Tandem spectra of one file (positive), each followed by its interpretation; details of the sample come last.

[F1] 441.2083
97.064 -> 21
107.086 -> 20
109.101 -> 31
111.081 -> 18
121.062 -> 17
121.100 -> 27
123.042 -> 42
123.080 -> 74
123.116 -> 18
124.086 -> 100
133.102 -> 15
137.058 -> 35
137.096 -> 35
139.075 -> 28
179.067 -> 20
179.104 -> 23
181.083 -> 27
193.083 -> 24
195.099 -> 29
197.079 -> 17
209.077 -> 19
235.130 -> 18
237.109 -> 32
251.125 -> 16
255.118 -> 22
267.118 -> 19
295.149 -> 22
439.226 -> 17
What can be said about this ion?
Precursor loses C6H10O4 to 295.149. By mass alone: 107.086 C8H11+. RT = 647 s

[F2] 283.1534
81.072 -> 11
93.070 -> 23 C7H9+ (loss of C8H14O5)
95.085 -> 19 C7H11+ (loss of C8H12O5)
97.065 -> 24 C6H9O+ (loss of C9H14O4)
105.069 -> 13 C8H9+ (loss of C7H14O5)
107.086 -> 20 C8H11+ (loss of C7H12O5)
109.063 -> 21 C7H9O+ (loss of C8H14O4)
109.100 -> 12 C8H13+ (loss of C7H10O5)
111.044 -> 21 C6H7O2+ (loss of C9H16O3)
111.080 -> 11 C7H11O+ (loss of C8H12O4)
119.087 -> 21
121.101 -> 29 C9H13+ (loss of C6H10O5)
123.080 -> 100
123.117 -> 13 C9H15+ (loss of C6H8O5)
124.083 -> 14
125.061 -> 10 C7H9O2+ (loss of C8H14O3)
125.095 -> 11 C8H13O+ (loss of C7H10O4)
133.102 -> 21 C10H13+ (loss of C5H10O5)
135.080 -> 12 C9H11O+ (loss of C6H12O4)
135.117 -> 13 C10H15+ (loss of C5H8O5)
137.096 -> 23 C9H13O+ (loss of C6H10O4)
139.075 -> 12 C8H11O2+ (loss of C7H12O3)
149.132 -> 11 C11H17+ (loss of C4H6O5)
151.074 -> 29 C9H11O2+ (loss of C6H12O3)
159.116 -> 19 C12H15+ (loss of C3H8O5)
161.095 -> 16 C11H13O+ (loss of C4H10O4)
163.113 -> 12 C11H15O+ (loss of C4H8O4)
177.125 -> 23 C12H17O+ (loss of C3H6O4)
What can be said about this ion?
Likely artemisinin, CC1CCC2C(C)C(=O)OC3OC4(C)CCC1C32OO4 (C15H22O5, [M+H]+). Estimated probability 0.72. RT = 647 s.
Structure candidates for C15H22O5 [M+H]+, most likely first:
- artemisinin, CC1CCC2C(C)C(=O)OC3OC4(C)CCC1C32OO4 0.72
- CC1CCC2CC(=O)OC3(C)OC4(C)CCC1C23OO4 0.05
- CC1CCC23OOC(C)(O2)C2OC3(C1)C(C)C(=O)C2C 0.04
- CC1COC2OC3(C)CCC4C(C)C(=O)CC1C24OO3 0.03
- something else 0.16

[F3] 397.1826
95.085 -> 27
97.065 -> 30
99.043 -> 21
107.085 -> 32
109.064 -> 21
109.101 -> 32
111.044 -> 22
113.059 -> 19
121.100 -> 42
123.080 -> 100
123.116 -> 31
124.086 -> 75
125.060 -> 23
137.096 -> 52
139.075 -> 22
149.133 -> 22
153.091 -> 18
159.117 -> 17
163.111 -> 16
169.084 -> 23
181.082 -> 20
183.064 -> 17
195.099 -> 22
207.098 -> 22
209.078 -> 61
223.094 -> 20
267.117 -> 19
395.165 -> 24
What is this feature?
By mass alone: 149.133 C11H17+. Candidate ion formulas, none certain: C20H29O8+ (100% of fragment height). RT = 648 s

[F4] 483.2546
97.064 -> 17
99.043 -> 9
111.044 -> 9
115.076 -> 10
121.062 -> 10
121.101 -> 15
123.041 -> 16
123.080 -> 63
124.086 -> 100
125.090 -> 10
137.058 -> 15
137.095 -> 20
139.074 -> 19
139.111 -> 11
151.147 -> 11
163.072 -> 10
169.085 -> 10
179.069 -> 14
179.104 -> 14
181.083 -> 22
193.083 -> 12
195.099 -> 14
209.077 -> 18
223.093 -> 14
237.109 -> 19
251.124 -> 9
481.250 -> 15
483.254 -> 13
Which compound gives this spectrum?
Candidate ion formulas, none certain: C20H39N2O11+ (96% of fragment height). RT = 651 s

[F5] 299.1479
85.029 -> 16 C4H5O2+
95.085 -> 33 C7H11+
97.064 -> 40 C6H9O+
99.043 -> 19 C5H7O2+
105.069 -> 17 C8H9+ (loss of C7H14O6)
107.085 -> 17 C8H11+ (loss of C7H12O6)
109.065 -> 34 C7H9O+ (loss of C8H14O5)
109.101 -> 56 C8H13+ (loss of C7H10O6)
111.045 -> 47 C6H7O2+ (loss of C9H16O4)
111.080 -> 21 C7H11O+ (loss of C8H12O5)
112.051 -> 32
113.059 -> 31 C6H9O2+ (loss of C9H14O4)
119.085 -> 42 C9H11+ (loss of C6H12O6)
121.101 -> 31 C9H13+ (loss of C6H10O6)
123.080 -> 100
123.117 -> 26 C9H15+ (loss of C6H8O6)
125.059 -> 23 C7H9O2+ (loss of C8H14O4)
135.079 -> 17 C9H11O+ (loss of C6H12O5)
135.117 -> 18 C10H15+ (loss of C5H8O6)
137.096 -> 38 C9H13O+ (loss of C6H10O5)
139.076 -> 23 C8H11O2+ (loss of C7H12O4)
139.111 -> 24 C9H15O+ (loss of C6H8O5)
149.095 -> 18 C10H13O+ (loss of C5H10O5)
151.076 -> 30 C9H11O2+ (loss of C6H12O4)
151.110 -> 19 C10H15O+ (loss of C5H8O5)
177.125 -> 19 C12H17O+ (loss of C3H6O5)
179.107 -> 21 C11H15O2+ (loss of C4H8O4)
193.122 -> 16 C12H17O2+ (loss of C3H6O4)
Identity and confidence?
Ion formula probably C15H23O6+. Estimated probability 0.75. RT = 654 s

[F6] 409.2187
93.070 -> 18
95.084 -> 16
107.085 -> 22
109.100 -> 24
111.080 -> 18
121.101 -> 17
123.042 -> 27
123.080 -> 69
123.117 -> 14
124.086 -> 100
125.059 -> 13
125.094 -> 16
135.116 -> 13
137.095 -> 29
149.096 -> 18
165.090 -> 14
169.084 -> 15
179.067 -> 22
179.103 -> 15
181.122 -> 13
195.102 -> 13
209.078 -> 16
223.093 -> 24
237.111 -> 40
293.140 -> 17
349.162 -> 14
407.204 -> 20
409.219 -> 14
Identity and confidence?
By mass alone: 123.117 C9H15+, 93.070 C7H9+. RT = 659 s

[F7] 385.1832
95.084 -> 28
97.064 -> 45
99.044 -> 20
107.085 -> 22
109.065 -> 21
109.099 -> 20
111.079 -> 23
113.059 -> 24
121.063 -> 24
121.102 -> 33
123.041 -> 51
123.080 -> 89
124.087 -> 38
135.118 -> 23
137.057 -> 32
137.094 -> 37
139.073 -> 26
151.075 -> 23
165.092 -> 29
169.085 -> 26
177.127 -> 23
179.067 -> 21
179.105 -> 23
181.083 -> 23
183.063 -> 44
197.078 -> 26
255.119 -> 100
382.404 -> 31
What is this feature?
By mass alone: 135.118 C10H15+, 121.102 C9H13+. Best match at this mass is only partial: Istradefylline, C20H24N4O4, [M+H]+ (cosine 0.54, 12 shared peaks). RT = 661 s

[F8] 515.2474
95.086 -> 24 C7H11+
97.063 -> 41 C6H9O+
99.044 -> 25 C5H7O2+
109.064 -> 24 C7H9O+
111.080 -> 24 C7H11O+
113.058 -> 33
121.102 -> 31 C9H13+
123.041 -> 38
123.081 -> 100
124.087 -> 81 C6H10N3+
137.058 -> 24
137.094 -> 31
139.076 -> 28 C8H11O2+
153.090 -> 23 C9H13O2+
165.090 -> 23 C10H13O2+
169.086 -> 26 C9H13O3+
177.090 -> 25
181.082 -> 58
183.062 -> 20
195.098 -> 38
197.076 -> 34
209.078 -> 25
237.112 -> 30
251.123 -> 22
253.103 -> 22
255.121 -> 21
309.171 -> 22
513.264 -> 21
Best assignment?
Ion formula probably C21H35N6O9+. This spectrum alone may not be enough to confirm it. Estimated probability 0.52. RT = 662 s

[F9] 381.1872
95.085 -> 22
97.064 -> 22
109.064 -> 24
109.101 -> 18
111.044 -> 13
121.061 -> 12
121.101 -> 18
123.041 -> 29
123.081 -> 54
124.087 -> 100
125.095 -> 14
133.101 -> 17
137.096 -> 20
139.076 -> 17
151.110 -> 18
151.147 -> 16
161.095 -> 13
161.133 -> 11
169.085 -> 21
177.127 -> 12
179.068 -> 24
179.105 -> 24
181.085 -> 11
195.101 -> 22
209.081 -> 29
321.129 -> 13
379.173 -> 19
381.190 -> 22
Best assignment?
Candidate ion formulas, none certain: C20H29O7+ (95% of fragment height); C18H30NaO7+ (100% of fragment height). RT = 666 s

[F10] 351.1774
93.070 -> 10 C7H9+
95.085 -> 18 C7H11+
97.065 -> 35 C6H9O+
107.086 -> 17 C8H11+
109.100 -> 32
111.079 -> 13
121.099 -> 10
123.041 -> 13 C5H8NaO2+
123.080 -> 100
123.117 -> 21 C9H15+
124.087 -> 22
125.094 -> 14
133.101 -> 10 C10H13+
137.059 -> 16 C8H9O2+
137.095 -> 24 C9H13O+
165.090 -> 10
179.065 -> 17
179.109 -> 11
181.085 -> 14
193.084 -> 16
235.092 -> 50 C11H16NaO4+ (loss of C6H12O2)
247.134 -> 10 C15H19O3+ (loss of C2H9NaO3)
291.157 -> 15
293.136 -> 63
294.142 -> 12
349.161 -> 29
349.191 -> 23
351.179 -> 31 precursor
What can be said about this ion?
Ion formula probably C17H28NaO6+. A better scan would help confirm this. Estimated probability 0.61. RT = 667 s

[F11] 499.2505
95.085 -> 21
97.065 -> 37 C6H9O+
109.065 -> 26 C7H9O+
109.101 -> 22 C8H13+
115.075 -> 19 C6H11O2+
121.063 -> 17
121.101 -> 16 C9H13+
123.040 -> 39 C5H8NaO2+
123.080 -> 77
124.087 -> 100
137.057 -> 30 C6H10NaO2+
137.095 -> 35
139.075 -> 19 C8H11O2+
151.074 -> 15
165.090 -> 21
169.087 -> 16 C9H13O3+
177.089 -> 17
179.068 -> 26
179.107 -> 22 C11H15O2+
181.083 -> 35 C8H14NaO3+
195.099 -> 16
197.079 -> 17
209.078 -> 18
235.131 -> 23
237.111 -> 24
253.104 -> 17
255.119 -> 25
295.153 -> 18
Best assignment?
Ion formula probably C23H40NaO10+. Estimated probability 0.56. RT = 668 s

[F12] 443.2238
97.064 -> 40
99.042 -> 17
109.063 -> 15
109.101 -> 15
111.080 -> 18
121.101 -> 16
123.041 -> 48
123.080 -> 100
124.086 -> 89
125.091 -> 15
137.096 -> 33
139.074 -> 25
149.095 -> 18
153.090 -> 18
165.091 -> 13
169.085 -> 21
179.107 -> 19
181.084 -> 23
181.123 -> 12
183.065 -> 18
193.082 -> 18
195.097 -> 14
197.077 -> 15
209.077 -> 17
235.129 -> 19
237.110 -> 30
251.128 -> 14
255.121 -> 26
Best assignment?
By mass alone: 121.101 C9H13+. Candidate ion formulas, none certain: C20H36NaO9+ (100% of fragment height). RT = 670 s

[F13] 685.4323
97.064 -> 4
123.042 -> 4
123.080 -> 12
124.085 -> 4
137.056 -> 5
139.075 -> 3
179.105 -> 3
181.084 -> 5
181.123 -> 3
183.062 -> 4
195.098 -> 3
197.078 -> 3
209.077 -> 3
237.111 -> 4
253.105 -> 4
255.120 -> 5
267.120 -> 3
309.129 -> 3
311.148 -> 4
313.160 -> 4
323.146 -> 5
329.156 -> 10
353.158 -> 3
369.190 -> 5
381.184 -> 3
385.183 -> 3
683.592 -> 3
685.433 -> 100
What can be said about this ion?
Ion formula probably C42H63NaO4P+. This ion alone may not settle the call. RT = 673 s

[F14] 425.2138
97.065 -> 20 C6H9O+
109.063 -> 12
109.102 -> 18 C8H13+
111.079 -> 10
111.116 -> 10 C8H15+
113.060 -> 19 C6H9O2+
121.102 -> 15 C9H13+
123.081 -> 51
124.086 -> 100
125.092 -> 19
135.117 -> 10 C10H15+
137.096 -> 29 C9H13O+
139.074 -> 13 C8H11O2+
139.111 -> 10 C9H15O+
151.109 -> 10
159.118 -> 14
163.073 -> 12
177.089 -> 19
179.067 -> 16 C8H12NaO3+
179.107 -> 12 C11H15O2+
181.084 -> 17
193.087 -> 14 C11H13O3+
195.097 -> 15 C9H16NaO3+
221.116 -> 10
235.127 -> 10 C12H20NaO3+ (loss of C8H14O5)
237.109 -> 41
295.150 -> 18
425.208 -> 10
What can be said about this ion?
Ion formula probably C20H34NaO8+. This spectrum alone may not be enough to confirm it. Estimated probability 0.63. RT = 674 s

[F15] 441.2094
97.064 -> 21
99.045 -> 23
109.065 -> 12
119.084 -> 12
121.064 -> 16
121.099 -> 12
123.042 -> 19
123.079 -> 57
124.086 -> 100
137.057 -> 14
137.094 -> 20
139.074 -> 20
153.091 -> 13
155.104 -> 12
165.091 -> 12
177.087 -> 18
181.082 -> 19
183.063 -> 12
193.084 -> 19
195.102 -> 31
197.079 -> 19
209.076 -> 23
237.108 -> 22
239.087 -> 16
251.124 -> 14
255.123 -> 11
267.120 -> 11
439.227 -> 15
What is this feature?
Candidate ion formulas, none certain: C20H34NaO9+ (96% of fragment height). RT = 679 s

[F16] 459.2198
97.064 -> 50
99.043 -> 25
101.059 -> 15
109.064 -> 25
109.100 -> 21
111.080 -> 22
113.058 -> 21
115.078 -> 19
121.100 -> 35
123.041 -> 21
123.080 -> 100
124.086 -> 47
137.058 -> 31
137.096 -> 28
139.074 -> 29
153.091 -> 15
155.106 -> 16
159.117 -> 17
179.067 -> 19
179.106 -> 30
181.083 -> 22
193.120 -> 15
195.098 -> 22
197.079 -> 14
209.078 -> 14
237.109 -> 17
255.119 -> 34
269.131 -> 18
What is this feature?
Candidate ion formulas, none certain: C17H35N2O12+ (96% of fragment height). RT = 679 s

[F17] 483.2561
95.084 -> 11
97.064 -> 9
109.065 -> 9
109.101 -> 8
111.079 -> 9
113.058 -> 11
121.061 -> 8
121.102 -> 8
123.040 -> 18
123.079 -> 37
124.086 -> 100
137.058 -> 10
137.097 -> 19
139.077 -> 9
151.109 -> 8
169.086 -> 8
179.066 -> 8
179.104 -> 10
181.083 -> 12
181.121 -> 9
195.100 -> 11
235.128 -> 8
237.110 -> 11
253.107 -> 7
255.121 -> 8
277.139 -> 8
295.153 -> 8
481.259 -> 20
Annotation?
By mass alone: 121.102 C9H13+. Candidate ion formulas, none certain: C23H40NaO9+ (94% of fragment height). RT = 682 s

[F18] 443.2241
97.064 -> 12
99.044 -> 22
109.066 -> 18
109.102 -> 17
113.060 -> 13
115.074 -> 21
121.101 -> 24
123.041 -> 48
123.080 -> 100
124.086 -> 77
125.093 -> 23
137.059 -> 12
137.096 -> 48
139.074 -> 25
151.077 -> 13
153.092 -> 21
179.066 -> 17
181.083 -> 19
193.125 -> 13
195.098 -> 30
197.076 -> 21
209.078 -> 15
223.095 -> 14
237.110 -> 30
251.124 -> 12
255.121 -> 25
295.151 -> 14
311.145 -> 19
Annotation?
By mass alone: 109.102 C8H13+, 109.066 C7H9O+. Candidate ion formulas, none certain: C20H36NaO9+ (100% of fragment height). RT = 691 s

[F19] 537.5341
281.294 -> 15 C18H37N2+
282.279 -> 100 C18H36NO+
283.282 -> 18
299.305 -> 18 C18H39N2O+
300.308 -> 3
537.531 -> 3 precursor
Annotation?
[M+H]+ of C34H68N2O2; a weak lead is N-[2-(hexadecanoylamino)ethyl]hexadecanamide, CCCCCCCCCCCCCCCC(=O)NCCNC(=O)CCCCCCCCCCCCCCC or something close to it. Likely class: Fatty Acyls. Estimated probability 0.68. RT = 692 s.
Structure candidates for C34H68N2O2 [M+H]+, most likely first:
- N-[2-(hexadecanoylamino)ethyl]hexadecanamide, CCCCCCCCCCCCCCCC(=O)NCCNC(=O)CCCCCCCCCCCCCCC 0.68
- something else 0.32

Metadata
Sample origin: Homo sapiens
Instrument: maXis
Extract: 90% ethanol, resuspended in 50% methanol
Material: feces (swab extract)
Method: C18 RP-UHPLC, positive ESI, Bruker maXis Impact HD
Title: feeding study
Tags: human, fecal, swab wash test
